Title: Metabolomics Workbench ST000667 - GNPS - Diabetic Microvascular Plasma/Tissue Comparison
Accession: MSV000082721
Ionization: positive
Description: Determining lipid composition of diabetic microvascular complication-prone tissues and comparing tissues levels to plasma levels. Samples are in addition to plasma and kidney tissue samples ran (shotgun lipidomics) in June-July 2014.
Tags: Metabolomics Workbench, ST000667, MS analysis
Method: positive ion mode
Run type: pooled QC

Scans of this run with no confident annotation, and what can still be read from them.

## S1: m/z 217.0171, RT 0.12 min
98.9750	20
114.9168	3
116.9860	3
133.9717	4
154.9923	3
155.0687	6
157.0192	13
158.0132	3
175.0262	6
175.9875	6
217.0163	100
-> Reads as metal adduct ion.

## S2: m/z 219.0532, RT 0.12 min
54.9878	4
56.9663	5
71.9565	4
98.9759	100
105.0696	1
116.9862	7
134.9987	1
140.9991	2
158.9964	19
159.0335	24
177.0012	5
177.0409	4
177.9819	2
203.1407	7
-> Reads as metal adduct ion.

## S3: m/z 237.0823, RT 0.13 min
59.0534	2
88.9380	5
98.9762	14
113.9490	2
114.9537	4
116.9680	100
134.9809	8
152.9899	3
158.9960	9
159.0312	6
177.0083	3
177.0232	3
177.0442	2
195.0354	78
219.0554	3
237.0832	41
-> Likely calcium adduct ion: CaC8H21O3S+.

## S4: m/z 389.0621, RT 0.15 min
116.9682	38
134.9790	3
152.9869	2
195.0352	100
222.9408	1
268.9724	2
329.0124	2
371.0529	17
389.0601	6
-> Possibly a dimer of the ion at 195.0352. Neutral losses: H2O to 371.0529. Formula: undetermined. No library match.

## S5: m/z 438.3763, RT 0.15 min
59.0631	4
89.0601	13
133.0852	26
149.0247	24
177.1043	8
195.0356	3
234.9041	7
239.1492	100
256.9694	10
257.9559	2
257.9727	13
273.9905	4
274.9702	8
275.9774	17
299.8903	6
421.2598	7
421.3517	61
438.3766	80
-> Neutral losses: NH3 to 421.3517. Best ion formula, uncertain: C23H52NO6+. The call may need more than this one scan.
Ranked candidates for C23H48O6 [M+NH4]+: 2-[2-[2-[2-(2-tridecoxyethoxy)ethoxy]ethoxy]ethoxy]ethanol, CCCCCCCCCCCCCOCCOCCOCCOCCOCCO (0.17); something else (0.83)

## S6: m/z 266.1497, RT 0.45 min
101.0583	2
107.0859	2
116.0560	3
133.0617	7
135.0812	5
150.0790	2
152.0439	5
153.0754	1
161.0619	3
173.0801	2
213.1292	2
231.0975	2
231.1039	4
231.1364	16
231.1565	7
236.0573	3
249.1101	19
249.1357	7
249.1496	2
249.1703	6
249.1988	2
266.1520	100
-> Small ions: 135.0812 C9H11O+, 107.0859 C8H11+. Formula: undetermined. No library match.

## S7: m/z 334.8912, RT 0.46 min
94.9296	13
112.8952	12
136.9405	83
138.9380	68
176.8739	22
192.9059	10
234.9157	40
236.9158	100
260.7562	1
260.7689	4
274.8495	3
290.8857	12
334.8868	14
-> Reads as inorganic or metal-containing ion.

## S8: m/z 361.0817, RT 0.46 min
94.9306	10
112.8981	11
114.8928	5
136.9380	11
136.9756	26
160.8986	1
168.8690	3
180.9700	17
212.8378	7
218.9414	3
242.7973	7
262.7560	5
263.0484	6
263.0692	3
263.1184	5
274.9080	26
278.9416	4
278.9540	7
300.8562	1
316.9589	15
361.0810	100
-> Best ion formula, uncertain: C20H18KO4+. This ion alone may not settle the call.

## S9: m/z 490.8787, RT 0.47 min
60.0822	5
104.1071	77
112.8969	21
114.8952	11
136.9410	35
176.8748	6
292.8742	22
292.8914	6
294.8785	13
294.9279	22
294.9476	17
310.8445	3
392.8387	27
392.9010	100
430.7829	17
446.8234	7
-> Tentatively OC1C(O)C(OP(O)(O)=S)C(OP(O)(O)=S)C(O)C1OP(O)(O)=S (C6H15O12P3S3, [M+Na]+).

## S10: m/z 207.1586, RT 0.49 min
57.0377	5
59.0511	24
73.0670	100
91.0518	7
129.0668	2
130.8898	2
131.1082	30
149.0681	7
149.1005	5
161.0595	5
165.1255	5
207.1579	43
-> Best ion formula, uncertain: C10H23O4+. This ion alone may not settle the call. Much of the strong signal is not assigned to this ion.

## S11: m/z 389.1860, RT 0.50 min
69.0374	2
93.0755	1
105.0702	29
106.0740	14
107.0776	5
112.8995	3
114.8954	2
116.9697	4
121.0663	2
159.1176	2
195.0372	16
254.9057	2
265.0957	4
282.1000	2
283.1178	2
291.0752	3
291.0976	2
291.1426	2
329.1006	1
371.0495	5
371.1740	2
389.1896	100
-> Small ions: 159.1176 C12H15+, 105.0702 C8H9+. Formula: undetermined. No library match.

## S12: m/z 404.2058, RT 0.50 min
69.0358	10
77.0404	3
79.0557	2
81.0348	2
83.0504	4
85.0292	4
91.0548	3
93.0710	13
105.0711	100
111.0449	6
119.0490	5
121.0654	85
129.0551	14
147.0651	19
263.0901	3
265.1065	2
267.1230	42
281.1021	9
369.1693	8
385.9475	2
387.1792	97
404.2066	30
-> Fragment formulas: 387.1792 C22H27O6+, 121.0654 C8H9O+. C22H30NO6+; most likely C22H26O6 as [M+NH4]+. No structure assigned.
Ranked candidates for C22H26O6 [M+NH4]+: Cc1ccc(C2OC3COC(c4ccc(C)cc4)OC3C(C(O)CO)O2)cc1 (0.47); Cc1cccc(C2OC3COC(c4cccc(C)c4)OC3C(C(O)CO)O2)c1 (0.06); Cc1ccccc1C1OC2COC(c3ccccc3C)OC2C(C(O)CO)O1 (0.05); Cc1ccc(C2OCC(C3OC(c4ccc(C)cc4)OC3C(O)CO)O2)cc1 (0.04); something else (0.38)

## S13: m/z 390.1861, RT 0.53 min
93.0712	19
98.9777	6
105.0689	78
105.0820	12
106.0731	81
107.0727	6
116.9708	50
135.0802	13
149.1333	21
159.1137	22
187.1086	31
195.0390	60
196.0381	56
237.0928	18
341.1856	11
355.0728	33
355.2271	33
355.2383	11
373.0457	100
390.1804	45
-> Neutral losses: C8H13NO5 to 187.1086. Small ions: 149.1333 C11H17+. Formula: undetermined. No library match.

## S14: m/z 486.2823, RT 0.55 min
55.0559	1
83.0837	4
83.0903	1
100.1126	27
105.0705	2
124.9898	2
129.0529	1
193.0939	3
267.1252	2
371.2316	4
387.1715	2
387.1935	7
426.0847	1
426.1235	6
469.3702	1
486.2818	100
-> Small ions: 105.0705 C8H9+, 100.1126 C6H14N+. Formula: undetermined. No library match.

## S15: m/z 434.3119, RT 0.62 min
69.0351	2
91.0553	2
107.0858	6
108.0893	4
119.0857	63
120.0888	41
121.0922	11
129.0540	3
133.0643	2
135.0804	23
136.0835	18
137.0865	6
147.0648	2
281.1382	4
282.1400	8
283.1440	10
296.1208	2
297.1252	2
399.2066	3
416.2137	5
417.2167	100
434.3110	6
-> Small ions: 119.0857 C9H11+, 107.0858 C8H11+. Formula: undetermined. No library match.
